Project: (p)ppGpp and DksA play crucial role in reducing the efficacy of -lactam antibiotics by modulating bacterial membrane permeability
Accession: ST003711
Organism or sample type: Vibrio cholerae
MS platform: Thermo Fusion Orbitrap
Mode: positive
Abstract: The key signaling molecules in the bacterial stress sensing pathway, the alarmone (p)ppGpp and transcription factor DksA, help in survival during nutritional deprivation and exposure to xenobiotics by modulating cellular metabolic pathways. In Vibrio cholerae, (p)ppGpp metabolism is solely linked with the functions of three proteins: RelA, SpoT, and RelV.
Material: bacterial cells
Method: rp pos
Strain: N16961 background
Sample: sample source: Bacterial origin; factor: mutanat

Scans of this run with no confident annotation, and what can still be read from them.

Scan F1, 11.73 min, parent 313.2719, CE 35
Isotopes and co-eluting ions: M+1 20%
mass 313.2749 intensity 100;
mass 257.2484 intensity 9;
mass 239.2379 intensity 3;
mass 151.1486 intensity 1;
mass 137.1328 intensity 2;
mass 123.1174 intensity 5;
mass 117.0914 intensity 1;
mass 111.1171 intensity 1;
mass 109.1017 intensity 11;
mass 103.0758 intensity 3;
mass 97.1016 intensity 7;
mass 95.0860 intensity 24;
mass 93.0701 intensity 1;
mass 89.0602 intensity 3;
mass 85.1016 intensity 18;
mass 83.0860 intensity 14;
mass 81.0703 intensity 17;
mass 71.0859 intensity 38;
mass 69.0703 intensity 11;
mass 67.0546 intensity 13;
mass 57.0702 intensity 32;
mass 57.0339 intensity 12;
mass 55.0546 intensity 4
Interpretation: Low-mass fragments fit 95.0860 C7H11+, 85.1016 C6H13+, 83.0860 C6H11+, 81.0703 C6H9+, 71.0859 C5H11+, 67.0546 C5H7+, 57.0702 C4H9+, 57.0339 C3H5O+.

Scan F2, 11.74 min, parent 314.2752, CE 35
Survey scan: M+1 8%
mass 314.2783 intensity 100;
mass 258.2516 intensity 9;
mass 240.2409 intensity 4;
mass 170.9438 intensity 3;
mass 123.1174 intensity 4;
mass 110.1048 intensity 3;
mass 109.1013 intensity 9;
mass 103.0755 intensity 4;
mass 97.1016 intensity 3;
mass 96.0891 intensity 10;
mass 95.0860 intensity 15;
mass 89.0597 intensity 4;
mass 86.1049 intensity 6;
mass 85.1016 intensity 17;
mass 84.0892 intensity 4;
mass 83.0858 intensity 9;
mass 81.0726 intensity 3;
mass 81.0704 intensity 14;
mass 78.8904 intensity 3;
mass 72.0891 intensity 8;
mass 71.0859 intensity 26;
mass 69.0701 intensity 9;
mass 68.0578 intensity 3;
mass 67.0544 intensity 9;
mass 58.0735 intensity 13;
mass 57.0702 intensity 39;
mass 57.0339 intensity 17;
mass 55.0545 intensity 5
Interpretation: Low-mass fragments fit 95.0860 C7H11+, 85.1016 C6H13+, 83.0858 C6H11+, 81.0704 C6H9+, 71.0859 C5H11+, 69.0701 C5H9+, 57.0702 C4H9+, 57.0339 C3H5O+.

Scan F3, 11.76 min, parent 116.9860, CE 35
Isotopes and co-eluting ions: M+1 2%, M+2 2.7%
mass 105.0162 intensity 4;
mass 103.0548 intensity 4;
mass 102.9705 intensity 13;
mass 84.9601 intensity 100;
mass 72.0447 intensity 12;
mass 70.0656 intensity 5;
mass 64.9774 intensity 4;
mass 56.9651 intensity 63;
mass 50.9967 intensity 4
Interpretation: Reads as inorganic or metal-containing ion. Confidence 0.80.

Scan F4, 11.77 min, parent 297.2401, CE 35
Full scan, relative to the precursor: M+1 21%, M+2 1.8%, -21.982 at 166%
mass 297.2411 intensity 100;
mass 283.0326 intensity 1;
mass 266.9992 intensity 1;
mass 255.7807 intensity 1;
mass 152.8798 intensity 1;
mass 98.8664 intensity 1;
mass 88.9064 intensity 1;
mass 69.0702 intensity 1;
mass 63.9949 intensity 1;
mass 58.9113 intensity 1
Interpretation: Composition C16H34NaO3+; not identified further. This ion alone may not settle the call.

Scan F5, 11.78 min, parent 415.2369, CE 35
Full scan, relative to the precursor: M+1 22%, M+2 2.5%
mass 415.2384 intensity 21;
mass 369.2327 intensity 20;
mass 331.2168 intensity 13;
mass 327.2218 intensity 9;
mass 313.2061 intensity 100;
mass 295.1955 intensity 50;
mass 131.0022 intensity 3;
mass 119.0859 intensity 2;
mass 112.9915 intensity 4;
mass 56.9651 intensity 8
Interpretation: Precursor loses CH2O2 to 369.2327. Tentative formulas, best first: C18H41O6P2+ (score 0.44, explains 83%).

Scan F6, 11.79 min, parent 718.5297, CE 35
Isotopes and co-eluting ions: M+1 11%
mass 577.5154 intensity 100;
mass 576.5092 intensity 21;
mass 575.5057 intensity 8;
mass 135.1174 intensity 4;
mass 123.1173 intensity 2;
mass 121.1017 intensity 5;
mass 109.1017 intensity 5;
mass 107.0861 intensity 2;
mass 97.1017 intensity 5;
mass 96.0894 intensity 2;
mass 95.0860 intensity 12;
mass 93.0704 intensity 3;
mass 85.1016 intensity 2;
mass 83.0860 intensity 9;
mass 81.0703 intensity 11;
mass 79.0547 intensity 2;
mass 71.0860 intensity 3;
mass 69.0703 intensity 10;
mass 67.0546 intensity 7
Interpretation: Low-mass fragments fit 109.1017 C8H13+, 97.1017 C7H13+, 95.0860 C7H11+, 83.0860 C6H11+, 81.0703 C6H9+, 69.0703 C5H9+, 67.0546 C5H7+.

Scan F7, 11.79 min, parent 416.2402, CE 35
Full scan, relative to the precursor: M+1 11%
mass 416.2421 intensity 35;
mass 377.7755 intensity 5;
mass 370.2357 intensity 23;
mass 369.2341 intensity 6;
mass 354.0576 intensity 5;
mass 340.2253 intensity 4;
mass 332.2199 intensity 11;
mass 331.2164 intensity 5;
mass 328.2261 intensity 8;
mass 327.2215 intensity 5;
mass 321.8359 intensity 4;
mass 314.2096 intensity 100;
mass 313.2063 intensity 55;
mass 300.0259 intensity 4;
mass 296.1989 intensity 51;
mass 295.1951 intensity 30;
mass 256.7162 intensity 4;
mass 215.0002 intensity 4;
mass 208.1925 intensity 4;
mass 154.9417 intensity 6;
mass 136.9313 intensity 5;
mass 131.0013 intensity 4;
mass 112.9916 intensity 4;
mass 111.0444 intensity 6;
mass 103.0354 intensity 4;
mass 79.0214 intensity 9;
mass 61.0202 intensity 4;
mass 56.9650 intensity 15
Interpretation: Precursor loses CH2O2 to 370.2357. Low-mass fragments fit 111.0444 C6H7O2+.

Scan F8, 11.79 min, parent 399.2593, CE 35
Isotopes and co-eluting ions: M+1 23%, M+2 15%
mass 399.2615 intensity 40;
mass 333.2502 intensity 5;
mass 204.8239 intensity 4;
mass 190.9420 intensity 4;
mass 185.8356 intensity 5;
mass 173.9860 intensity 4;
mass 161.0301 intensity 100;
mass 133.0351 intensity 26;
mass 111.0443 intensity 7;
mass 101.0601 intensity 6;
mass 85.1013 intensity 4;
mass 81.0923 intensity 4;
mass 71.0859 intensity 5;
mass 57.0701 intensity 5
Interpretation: Low-mass fragments fit 111.0443 C6H7O2+, 101.0601 C5H9O2+.

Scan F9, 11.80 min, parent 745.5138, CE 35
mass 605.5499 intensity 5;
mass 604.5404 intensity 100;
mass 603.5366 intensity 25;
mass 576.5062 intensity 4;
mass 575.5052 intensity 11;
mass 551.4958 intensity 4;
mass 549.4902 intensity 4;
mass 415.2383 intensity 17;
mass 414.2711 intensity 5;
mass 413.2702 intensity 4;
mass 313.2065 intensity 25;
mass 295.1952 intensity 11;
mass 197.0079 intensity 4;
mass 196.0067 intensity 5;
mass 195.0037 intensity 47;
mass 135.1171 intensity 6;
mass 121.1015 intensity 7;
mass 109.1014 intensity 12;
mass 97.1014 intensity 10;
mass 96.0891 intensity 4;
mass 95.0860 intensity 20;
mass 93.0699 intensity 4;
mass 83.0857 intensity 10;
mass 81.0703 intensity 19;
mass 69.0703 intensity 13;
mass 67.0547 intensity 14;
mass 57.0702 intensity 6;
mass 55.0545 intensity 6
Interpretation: Low-mass fragments fit 121.1015 C9H13+, 109.1014 C8H13+, 97.1014 C7H13+, 95.0860 C7H11+, 83.0857 C6H11+, 81.0703 C6H9+, 69.0703 C5H9+, 67.0547 C5H7+. The spectrum may be mixed.

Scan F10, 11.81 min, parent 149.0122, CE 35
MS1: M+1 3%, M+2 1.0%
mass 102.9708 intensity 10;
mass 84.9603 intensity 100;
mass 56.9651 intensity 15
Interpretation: Likely calcium adduct ion: CaC3H9O4+. Confidence 0.96.

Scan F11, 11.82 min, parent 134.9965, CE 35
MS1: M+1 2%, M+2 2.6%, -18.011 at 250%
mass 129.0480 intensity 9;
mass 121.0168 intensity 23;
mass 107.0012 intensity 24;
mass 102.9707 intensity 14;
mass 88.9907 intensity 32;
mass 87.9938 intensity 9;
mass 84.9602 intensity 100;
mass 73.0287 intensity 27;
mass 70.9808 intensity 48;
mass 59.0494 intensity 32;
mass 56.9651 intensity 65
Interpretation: Reads as metal adduct ion. Confidence 0.85.

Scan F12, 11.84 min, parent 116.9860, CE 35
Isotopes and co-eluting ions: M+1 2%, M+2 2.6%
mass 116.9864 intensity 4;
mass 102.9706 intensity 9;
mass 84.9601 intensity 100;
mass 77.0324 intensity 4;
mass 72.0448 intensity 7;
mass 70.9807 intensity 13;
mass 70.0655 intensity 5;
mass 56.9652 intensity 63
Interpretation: Reads as inorganic or metal-containing ion. Confidence 0.80.

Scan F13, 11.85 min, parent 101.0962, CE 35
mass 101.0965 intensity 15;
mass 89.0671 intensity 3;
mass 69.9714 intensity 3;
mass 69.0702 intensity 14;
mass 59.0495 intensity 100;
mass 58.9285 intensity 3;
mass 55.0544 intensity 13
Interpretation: Precursor loses C3H6 to 59.0495. Likely formula C6H12O ([M+H]+, ion C6H13O+). Likely class: Organooxygen compounds. Confidence 0.86. The spectrum may be mixed.
Chance of each structure for C6H12O [M+H]+: Methyl isobutyl ketone, CC(=O)CC(C)C (0.30); 1-methoxypent-1-ene, CCCC=COC (0.21); 1-methoxy-3-methylbut-1-ene, COC=CC(C)C (0.07); not listed (0.42)

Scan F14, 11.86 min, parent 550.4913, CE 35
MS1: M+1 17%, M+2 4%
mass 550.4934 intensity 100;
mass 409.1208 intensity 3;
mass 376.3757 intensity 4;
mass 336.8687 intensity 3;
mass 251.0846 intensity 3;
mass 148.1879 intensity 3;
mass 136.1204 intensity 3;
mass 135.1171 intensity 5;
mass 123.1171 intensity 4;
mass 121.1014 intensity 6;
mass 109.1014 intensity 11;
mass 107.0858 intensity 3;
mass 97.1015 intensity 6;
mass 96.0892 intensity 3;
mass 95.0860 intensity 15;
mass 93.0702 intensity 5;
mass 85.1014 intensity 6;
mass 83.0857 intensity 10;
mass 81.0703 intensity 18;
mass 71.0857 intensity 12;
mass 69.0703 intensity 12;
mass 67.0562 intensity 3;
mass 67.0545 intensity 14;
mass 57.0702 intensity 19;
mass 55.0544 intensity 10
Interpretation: Ion formula probably C35H65O4+.

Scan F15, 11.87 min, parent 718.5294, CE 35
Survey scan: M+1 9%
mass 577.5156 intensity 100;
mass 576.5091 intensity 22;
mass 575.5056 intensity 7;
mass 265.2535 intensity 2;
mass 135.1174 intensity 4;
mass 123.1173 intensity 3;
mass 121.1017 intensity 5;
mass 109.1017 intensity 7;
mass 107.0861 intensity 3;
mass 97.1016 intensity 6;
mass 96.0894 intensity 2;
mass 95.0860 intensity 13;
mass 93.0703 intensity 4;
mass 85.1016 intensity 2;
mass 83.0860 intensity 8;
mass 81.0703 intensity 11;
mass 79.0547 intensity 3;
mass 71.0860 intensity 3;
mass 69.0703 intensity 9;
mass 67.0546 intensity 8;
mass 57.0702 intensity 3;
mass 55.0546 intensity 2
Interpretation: Low-mass fragments fit 121.1017 C9H13+, 109.1017 C8H13+, 97.1016 C7H13+, 95.0860 C7H11+, 83.0860 C6H11+, 81.0703 C6H9+, 69.0703 C5H9+, 67.0546 C5H7+.

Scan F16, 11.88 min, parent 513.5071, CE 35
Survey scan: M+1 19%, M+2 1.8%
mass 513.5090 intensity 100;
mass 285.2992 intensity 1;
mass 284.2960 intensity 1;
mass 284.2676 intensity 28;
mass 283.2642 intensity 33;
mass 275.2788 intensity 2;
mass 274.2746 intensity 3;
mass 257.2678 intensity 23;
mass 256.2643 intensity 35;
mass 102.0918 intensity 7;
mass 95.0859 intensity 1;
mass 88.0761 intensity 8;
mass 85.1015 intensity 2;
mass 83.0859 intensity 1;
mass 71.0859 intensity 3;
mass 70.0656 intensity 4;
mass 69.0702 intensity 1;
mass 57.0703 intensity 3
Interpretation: Composition C32H66NO3+; not identified further. The selected precursor is its M+1 isotope peak. Confidence 0.97.

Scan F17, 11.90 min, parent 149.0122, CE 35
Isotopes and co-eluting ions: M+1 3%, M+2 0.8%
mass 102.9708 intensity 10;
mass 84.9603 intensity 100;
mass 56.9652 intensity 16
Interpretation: Likely calcium adduct ion: CaC3H9O4+. Confidence 0.96.

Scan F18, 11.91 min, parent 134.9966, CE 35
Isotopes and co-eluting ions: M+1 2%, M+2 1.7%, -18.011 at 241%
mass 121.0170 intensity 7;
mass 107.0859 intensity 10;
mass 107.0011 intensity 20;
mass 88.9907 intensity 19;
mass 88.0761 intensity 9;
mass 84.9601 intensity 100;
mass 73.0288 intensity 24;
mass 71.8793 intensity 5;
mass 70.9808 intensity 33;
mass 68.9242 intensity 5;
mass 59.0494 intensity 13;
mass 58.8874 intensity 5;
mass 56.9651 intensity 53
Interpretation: Reads as metal adduct ion. Confidence 0.85.

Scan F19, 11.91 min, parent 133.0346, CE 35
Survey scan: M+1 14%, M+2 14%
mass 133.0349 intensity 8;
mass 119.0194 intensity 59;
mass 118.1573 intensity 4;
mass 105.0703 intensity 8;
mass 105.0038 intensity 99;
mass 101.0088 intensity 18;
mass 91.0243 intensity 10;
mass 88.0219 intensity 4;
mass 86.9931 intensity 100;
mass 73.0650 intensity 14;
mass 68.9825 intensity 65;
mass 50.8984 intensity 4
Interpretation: Likely magnesium adduct ion: MgC3H9O4+. Confidence 0.97.
